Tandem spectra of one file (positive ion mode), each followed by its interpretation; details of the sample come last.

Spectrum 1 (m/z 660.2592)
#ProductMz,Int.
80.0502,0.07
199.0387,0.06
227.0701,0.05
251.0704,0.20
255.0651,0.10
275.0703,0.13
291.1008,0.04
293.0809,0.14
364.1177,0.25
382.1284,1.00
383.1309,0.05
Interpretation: Ranked ion formulas (unconfirmed): C40H38NO8+, score 0.55. Top candidate: [M+H]+ of C40H37NO8. Under C40H38NO8+: assigned ions: 382.1284 C21H20NO6+, 364.1177 C21H18NO5+, 293.0809 C18H13O4+, 291.1008 C19H15O3+, 275.0703 C18H11O3+, 255.0651 C15H11O4+, 251.0704 C16H11O3+, 227.0701 C14H11O3+, 199.0387 C12H7O3+, 80.0502 C5H6N+. CE 27.5.

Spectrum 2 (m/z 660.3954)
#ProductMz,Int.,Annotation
81.0705,0.14,C6H9+
85.0290,0.47,C4H5O2+
95.0860,0.12,C7H11+
97.0289,0.11,C5H5O2+
97.1016,0.12,C7H13+
105.0703,0.09,C8H9+
109.1015,0.10,C8H13+
127.0391,0.12,C6H7O3+
133.1013,0.09,C10H13+
135.1167,0.10,C10H15+
145.0495,0.24,C6H9O4+
145.1012,0.09,C11H13+
147.1169,0.15,C11H15+
149.1325,0.10,C11H17+
159.1169,0.19,C12H15+
161.1325,0.14,C12H17+
163.0602,0.11,C6H11O5+
173.1326,0.10,C13H17+
187.1481,0.31,C14H19+
257.2263,0.14,C19H29+
283.2419,1.00,C21H31+
301.2524,0.45,C21H33O+
Interpretation: Tentatively CC(OC1OC(CO)C(O)C(O)C1O)C1CCC2C3CC=C4CC(OC5OC(CO)C(O)C(O)C5O)CCC4(C)C3CCC12C or a related isomer (C33H54O12, [M+NH4]+). Likely class: Steroids and steroid derivatives. CE 27.5.

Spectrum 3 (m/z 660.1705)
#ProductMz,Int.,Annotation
70.0295,0.25,C3H4NO+
76.0400,0.08,C2H6NO2+
84.0450,0.07,C4H6NO+
99.0558,0.06,C4H7N2O+
130.0501,0.06,C5H8NO3+
145.0607,1.00,C5H9N2O3+
153.0658,0.05,C7H9N2O2+
179.0161,0.09,C9H7O2S+
194.0271,0.06,C9H8NO2S+
195.0110,0.18,C9H7O3S+
199.0713,0.09,C8H11N2O4+
207.0111,0.07,C10H7O3S+
211.0713,0.14,C9H11N2O4+
236.0374,0.06,C11H10NO3S+
264.0325,0.31,C12H10NO4S+
274.1031,0.08,C10H16N3O6+
339.0645,0.05,
393.0746,0.11,C17H17N2O7S+
468.1068,0.07,C19H22N3O9S+
531.1283,0.08,C21H27N2O12S+
585.1386,0.09,C24H29N2O13S+
660.1698,0.27,C26H34N3O15S+ (precursor)
Interpretation: Ion C26H34N3O15S+, likely [M+H]+ of C26H33N3O15S; structure open. CE 27.5.

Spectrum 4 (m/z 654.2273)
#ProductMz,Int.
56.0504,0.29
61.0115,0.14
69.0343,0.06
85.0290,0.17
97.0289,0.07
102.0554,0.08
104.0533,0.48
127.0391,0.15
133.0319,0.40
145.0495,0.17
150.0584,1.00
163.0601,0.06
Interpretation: Fragments with one fitting formula: 163.0601 C6H11O5+, 145.0495 C6H9O4+, 127.0391 C6H7O3+, 102.0554 C4H8NO2+, 97.0289 C5H5O2+, 85.0290 C4H5O2+. CE 27.5.

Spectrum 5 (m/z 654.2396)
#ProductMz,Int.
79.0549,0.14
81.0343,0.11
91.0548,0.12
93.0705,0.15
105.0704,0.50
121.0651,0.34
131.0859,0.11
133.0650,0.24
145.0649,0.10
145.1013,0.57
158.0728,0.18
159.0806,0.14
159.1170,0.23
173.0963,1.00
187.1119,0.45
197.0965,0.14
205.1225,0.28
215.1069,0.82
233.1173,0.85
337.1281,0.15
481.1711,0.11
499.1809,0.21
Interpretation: Ranked ion formulas (unconfirmed): C30H40NO15+, score 0.85. Top candidate: [M+NH4]+ of C30H36O15. Under C30H40NO15+: assigned ions: 499.1809 C23H31O12+, 481.1711 C23H29O11+, 337.1281 C17H21O7+, 233.1173 C14H17O3+, 215.1069 C14H15O2+, 205.1225 C13H17O2+, 197.0965 C14H13O+, 187.1119 C13H15O+, 173.0963 C12H13O+, 159.1170 C12H15+, 159.0806 C11H11O+, 145.1013 C11H13+, 145.0649 C10H9O+, 133.0650 C9H9O+, 131.0859 C10H11+, 121.0651 C8H9O+, 105.0704 C8H9+, 93.0705 C7H9+, 91.0548 C7H7+, 81.0343 C5H5O+, 79.0549 C6H7+. CE 27.5.

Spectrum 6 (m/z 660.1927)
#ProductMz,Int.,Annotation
123.0443,0.30,C7H7O2+
137.0234,0.12,C7H5O3+
147.0441,0.09,C9H7O2+
161.0599,0.12,C10H9O2+
163.0390,0.07,C9H7O3+
175.0390,0.09,C10H7O3+
197.0599,0.07,C13H9O2+
201.0545,0.07,C12H9O3+
203.0338,0.10,C11H7O4+
215.0703,0.07,C13H11O3+
225.0545,0.06,C14H9O3+
229.0495,0.13,C13H9O4+
243.0655,0.14,C14H11O4+
257.0443,0.05,C14H9O5+
271.0600,0.71,C15H11O5+
273.0756,0.07,C15H13O5+
299.0549,0.97,C16H11O6+
311.0550,0.05,C17H11O6+
405.0962,0.07,C23H17O7+
433.0916,0.08,C24H17O8+
491.1183,1.00,C23H23O12+
492.1218,0.07,
Interpretation: Tentative composition C31H34NO15+. CE 27.5.

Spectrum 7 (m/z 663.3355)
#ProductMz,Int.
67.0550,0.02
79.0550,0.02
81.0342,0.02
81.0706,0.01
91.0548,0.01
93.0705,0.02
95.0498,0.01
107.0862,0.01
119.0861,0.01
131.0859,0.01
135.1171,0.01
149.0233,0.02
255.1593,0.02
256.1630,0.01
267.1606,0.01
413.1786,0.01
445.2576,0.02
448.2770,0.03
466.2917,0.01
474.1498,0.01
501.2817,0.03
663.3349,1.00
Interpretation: Precursor loses C6H10O5 to 501.2817. Fragments with one fitting formula: 135.1171 C10H15+, 131.0859 C10H11+, 119.0861 C9H11+, 107.0862 C8H11+, 95.0498 C6H7O+, 93.0705 C7H9+, 91.0548 C7H7+. Often a marker: 91.0548 (benzyl or tropylium); isomers are possible. CE 27.5.

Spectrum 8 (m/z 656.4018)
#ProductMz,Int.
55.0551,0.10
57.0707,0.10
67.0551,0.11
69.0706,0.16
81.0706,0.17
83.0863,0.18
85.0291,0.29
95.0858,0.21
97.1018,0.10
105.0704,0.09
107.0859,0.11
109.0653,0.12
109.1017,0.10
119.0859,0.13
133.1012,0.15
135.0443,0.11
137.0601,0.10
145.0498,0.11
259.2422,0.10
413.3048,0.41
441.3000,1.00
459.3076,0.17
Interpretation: Fragments with one fitting formula: 145.0498 C6H9O4+, 137.0601 C8H9O2+, 133.1012 C10H13+, 119.0859 C9H11+, 109.1017 C8H13+, 109.0653 C7H9O+, 107.0859 C8H11+, 105.0704 C8H9+, 97.1018 C7H13+, 95.0858 C7H11+. CE 27.5.

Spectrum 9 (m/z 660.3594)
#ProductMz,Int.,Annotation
55.0551,0.13,C4H7+
57.0344,0.19,C3H5O+
67.0551,0.31,C5H7+
69.0707,0.10,C5H9+
79.0549,0.29,C6H7+
81.0342,0.11,C5H5O+
81.0706,0.21,C6H9+
83.0499,0.12,C5H7O+
83.0862,0.09,C6H11+
91.0548,0.15,C7H7+
93.0705,0.41,C7H9+
97.0654,0.11,C6H9O+
105.0703,0.08,C8H9+
107.0860,0.27,C8H11+
119.0857,0.09,C9H11+
121.1015,0.10,C9H13+
135.1169,0.44,C10H15+
145.1012,0.16,C11H13+
163.1119,0.20,C11H15O+
255.1592,0.72,C14H23O4+
283.1541,0.38,C15H23O5+
463.2687,1.00,C26H39O7+
Interpretation: Ion C32H54NO13+, likely [M+NH4]+ of C32H50O13; structure open. CE 27.5.

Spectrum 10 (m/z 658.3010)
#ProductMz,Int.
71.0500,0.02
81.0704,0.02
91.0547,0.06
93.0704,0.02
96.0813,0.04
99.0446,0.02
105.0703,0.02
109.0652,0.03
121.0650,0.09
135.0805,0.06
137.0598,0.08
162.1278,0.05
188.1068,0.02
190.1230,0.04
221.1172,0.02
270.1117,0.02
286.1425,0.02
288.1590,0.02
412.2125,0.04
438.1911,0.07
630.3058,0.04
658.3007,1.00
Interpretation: Precursor loses CO to 630.3058. Ranked ion formulas (unconfirmed): C38H44NO9+, score 0.51. Top candidate: [M+H]+ of C38H43NO9. Under C38H44NO9+: fragments: 630.3058 C37H44NO8+, 438.1911 C25H28NO6+, 412.2125 C24H30NO5+, 288.1590 C17H22NO3+, 270.1117 C16H16NO3+, 221.1172 C13H17O3+, 190.1230 C12H16NO+, 188.1068 C12H14NO+, 162.1278 C11H16N+, 137.0598 C8H9O2+, 135.0805 C9H11O+, 121.0650 C8H9O+, 109.0652 C7H9O+, 105.0703 C8H9+, 99.0446 C5H7O2+, 96.0813 C6H10N+, 93.0704 C7H9+, 91.0547 C7H7+, 81.0704 C6H9+, 71.0500 C4H7O+. CE 27.5.

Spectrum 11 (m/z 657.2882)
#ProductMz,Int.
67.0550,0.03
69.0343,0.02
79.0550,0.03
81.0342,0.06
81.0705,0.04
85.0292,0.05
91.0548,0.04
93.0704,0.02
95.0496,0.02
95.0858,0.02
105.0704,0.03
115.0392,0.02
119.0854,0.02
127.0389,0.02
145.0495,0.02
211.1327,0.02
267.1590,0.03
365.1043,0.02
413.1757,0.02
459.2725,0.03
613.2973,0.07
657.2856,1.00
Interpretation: Precursor loses CO2 to 613.2973. Fragments with one fitting formula: 145.0495 C6H9O4+, 127.0389 C6H7O3+, 119.0854 C9H11+, 115.0392 C5H7O3+, 105.0704 C8H9+, 95.0858 C7H11+, 95.0496 C6H7O+, 93.0704 C7H9+, 91.0548 C7H7+. Often a marker: 91.0548 (benzyl or tropylium); isomers are possible. CE 27.5.

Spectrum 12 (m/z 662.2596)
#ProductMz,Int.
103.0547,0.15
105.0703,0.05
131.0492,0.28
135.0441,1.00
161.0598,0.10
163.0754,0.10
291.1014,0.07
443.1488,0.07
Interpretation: Ranked ion formulas (unconfirmed): C36H40NO11+, score 0.55. Under C36H40NO11+: peaks explained: 443.1488 C27H23O6+, 291.1014 C19H15O3+, 163.0754 C10H11O2+, 161.0598 C10H9O2+, 135.0441 C8H7O2+, 131.0492 C9H7O+, 105.0703 C8H9+, 103.0547 C8H7+. CE 27.5.

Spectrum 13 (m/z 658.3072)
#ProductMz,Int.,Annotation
57.0344,0.04,C3H5O+
69.0343,0.15,C4H5O+
85.0291,0.09,C4H5O2+
87.0447,0.10,C4H7O2+
97.0289,0.12,C5H5O2+
105.0702,0.04,C8H9+
115.0393,0.12,C5H7O3+
133.0497,0.10,C5H9O4+
181.1010,0.08,C14H13+
183.1168,0.08,C14H15+
195.1170,0.06,C15H15+
213.1637,0.05,C16H21+
223.1482,0.21,C17H19+
225.1638,0.25,C17H21+
241.1587,0.37,C17H21O+
251.1430,0.08,C18H19O+
269.1536,0.92,C18H21O2+
283.1691,0.14,C19H23O2+
287.1642,0.28,C18H23O3+
315.1590,1.00,C19H23O4+
329.1746,0.33,C20H25O4+
347.1854,0.12,C20H27O5+
Interpretation: Tentative composition C31H48NO14+. CE 27.5.

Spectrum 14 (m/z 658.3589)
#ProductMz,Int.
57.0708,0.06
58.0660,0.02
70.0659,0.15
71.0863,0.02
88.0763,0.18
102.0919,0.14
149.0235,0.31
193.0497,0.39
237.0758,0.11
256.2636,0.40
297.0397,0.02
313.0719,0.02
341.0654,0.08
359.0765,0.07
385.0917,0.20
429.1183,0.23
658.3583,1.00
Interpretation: Ranked ion formulas (unconfirmed): C36H52NO10+, score 0.86. Under C36H52NO10+: main product ions: 429.1183 C22H21O9+, 385.0917 C20H17O8+, 359.0765 C18H15O8+, 341.0654 C18H13O7+, 313.0719 C17H13O6+, 297.0397 C16H9O6+, 256.2636 C16H34NO+, 237.0758 C12H13O5+, 193.0497 C10H9O4+, 149.0235 C8H5O3+, 102.0919 C5H12NO+, 88.0763 C4H10NO+, 71.0863 C5H11+, 70.0659 C4H8N+, 58.0660 C3H8N+, 57.0708 C4H9+. CE 27.5.

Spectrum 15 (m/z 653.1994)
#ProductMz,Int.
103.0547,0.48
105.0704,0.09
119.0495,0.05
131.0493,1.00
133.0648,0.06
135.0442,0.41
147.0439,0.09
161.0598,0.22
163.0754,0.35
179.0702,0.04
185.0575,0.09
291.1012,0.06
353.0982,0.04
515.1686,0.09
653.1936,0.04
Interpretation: Fragments with one fitting formula: 105.0704 C8H9+, 103.0547 C8H7+. Ranked ion formulas (unconfirmed): C35H34NaO11+, score 0.34. CE 27.5.

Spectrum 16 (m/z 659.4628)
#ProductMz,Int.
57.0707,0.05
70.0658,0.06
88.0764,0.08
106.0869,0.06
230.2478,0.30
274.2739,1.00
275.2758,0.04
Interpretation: Fragments with one fitting formula: 106.0869 C4H12NO2+. Ranked ion formulas (unconfirmed): C38H63N2O7+, score 0.45. CE 27.5.

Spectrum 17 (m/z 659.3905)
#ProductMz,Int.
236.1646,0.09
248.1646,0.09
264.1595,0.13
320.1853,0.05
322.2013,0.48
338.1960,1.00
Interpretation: Ranked ion formulas (unconfirmed): C36H55N2O9+, score 0.41. CE 27.5.

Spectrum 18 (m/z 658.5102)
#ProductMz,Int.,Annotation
57.0708,0.53,C4H9+
67.0550,0.06,C5H7+
69.0707,0.10,C5H9+
71.0863,0.55,C5H11+
73.0655,0.08,C4H9O+
79.0550,0.06,C6H7+
81.0706,0.06,C6H9+
85.1019,0.30,C6H13+
87.0446,0.09,C4H7O2+
89.0603,1.00,C4H9O2+
99.1174,0.06,C7H15+
111.1171,0.05,C8H15+
113.1328,0.07,C8H17+
117.0912,0.09,C6H13O2+
133.0861,0.69,C6H13O3+
177.1122,0.24,C8H17O4+
221.1382,0.05,C10H21O5+
271.2632,0.06,C17H35O2+
315.2894,0.08,C19H39O3+
459.2805,0.07,C20H43O11+
641.4831,0.12,C33H69O11+
658.5099,0.06,C33H72NO11+ (precursor)
Interpretation: Tentatively C13-Alcohol-10-ethoxylate, CCCCCCCCCCCCCOCCOCCOCCOCCOCCOCCOCCOCCOCCOCCO or a related isomer (C33H68O11, [M+NH4]+). Likely class: Organooxygen compounds. CE 27.5.
Chance of each structure for C33H68O11 [M+NH4]+: C13-Alcohol-10-ethoxylate, CCCCCCCCCCCCCOCCOCCOCCOCCOCCOCCOCCOCCOCCOCCO 0.38; CC(C)CCCCCCCCCCOCCOCCOCCOCCOCCOCCOCCOCCOCCOCCO 0.04; not listed 0.58

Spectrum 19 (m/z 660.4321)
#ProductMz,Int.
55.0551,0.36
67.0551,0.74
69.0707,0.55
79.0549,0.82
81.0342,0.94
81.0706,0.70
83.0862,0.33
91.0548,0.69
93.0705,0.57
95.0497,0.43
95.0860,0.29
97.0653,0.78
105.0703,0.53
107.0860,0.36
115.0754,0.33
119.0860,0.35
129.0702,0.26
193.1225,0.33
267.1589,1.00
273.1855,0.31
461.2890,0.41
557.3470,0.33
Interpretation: Fragments with one fitting formula: 129.0702 C10H9+, 119.0860 C9H11+, 115.0754 C6H11O2+, 107.0860 C8H11+, 105.0703 C8H9+, 97.0653 C6H9O+, 95.0860 C7H11+, 95.0497 C6H7O+, 93.0705 C7H9+, 91.0548 C7H7+. Often a marker: 91.0548 (benzyl or tropylium); isomers are possible. CE 27.5.

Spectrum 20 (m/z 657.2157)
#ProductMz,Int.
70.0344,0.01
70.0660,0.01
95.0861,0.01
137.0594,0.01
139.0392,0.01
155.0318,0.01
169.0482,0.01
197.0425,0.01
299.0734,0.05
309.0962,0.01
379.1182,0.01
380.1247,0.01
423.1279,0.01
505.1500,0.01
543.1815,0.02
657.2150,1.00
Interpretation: Fragments with one fitting formula: 139.0392 C7H7O3+, 95.0861 C7H11+. CE 27.5.

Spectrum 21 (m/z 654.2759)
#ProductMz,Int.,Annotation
67.0550,0.30,C5H7+
79.0549,0.16,C6H7+
81.0341,0.21,C5H5O+
81.0705,0.24,C6H9+
93.0704,0.20,C7H9+
105.0703,0.46,C8H9+
109.1016,0.31,C8H13+
121.0650,0.37,C8H9O+
133.0648,0.28,C9H9O+
145.1012,0.49,C11H13+
158.0726,0.18,C11H10O+•
159.1170,0.19,C12H15+
173.0961,1.00,C12H13O+
187.1118,0.40,C13H15O+
215.1066,0.70,C14H15O2+
229.1434,0.28,C12H21O4+
233.1172,0.72,C14H17O3+
267.1590,0.27,C15H23O4+
307.2628,0.21,C20H35O2+
337.1281,0.22,C17H21O7+
355.1382,0.20,C17H23O8+
421.2577,0.30,C24H37O6+
Interpretation: Tentative composition C31H44NO14+. CE 27.5.

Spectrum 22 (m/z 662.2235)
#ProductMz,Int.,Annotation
91.0547,0.08,C7H7+
103.0546,0.21,C8H7+
105.0704,0.16,C8H9+
106.0417,0.16,C7H6O+•
115.0546,0.05,C9H7+
117.0339,0.07,C8H5O+
121.0287,0.74,C7H5O2+
121.0648,0.06,C8H9O+
131.0493,0.19,C9H7O+
132.0572,0.05,
133.0648,0.17,C9H9O+
149.0598,0.25,C9H9O2+
161.0598,0.38,C10H9O2+
177.0547,1.00,C10H9O3+
191.0703,0.08,C11H11O3+
192.0783,0.07,
193.0860,0.48,C11H13O3+
207.0649,0.07,C11H11O4+
215.0706,0.09,C13H11O3+
274.2741,0.07,
337.1069,0.18,C20H17O5+
369.1336,0.19,C21H21O6+
Interpretation: Tentative composition C35H36NO12+. CE 27.5.

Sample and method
Source given for the study: Stemona japonica
MS platform: Q Exactive
Data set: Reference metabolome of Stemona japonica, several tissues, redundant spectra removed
